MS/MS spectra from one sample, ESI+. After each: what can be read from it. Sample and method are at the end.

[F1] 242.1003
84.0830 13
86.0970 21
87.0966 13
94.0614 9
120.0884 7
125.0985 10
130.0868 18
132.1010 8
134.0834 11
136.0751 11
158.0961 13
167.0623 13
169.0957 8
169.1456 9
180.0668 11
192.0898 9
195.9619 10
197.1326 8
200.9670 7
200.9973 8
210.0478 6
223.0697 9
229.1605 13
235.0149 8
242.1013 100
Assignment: The ion is C9H17NNaO5+. Another ion of the same compound would help confirm this. tR 35 s.

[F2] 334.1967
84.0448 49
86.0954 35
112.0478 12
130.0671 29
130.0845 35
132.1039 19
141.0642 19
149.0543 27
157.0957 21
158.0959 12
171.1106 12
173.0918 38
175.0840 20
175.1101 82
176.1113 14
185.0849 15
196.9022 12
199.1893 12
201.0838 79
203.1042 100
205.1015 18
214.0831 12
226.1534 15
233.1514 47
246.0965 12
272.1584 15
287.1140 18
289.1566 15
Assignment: Fragments with one fitting formula: 86.0954 C5H12N+, 84.0448 C4H6NO+. tR 63 s.

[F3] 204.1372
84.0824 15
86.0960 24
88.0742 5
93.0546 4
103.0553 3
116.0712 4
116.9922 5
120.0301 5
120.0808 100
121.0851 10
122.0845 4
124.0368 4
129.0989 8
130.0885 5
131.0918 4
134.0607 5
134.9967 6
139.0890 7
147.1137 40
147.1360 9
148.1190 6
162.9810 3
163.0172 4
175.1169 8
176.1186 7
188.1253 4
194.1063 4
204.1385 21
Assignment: Fragments with one fitting formula: 120.0808 C8H10N+, 86.0960 C5H12N+. tR 46 s.
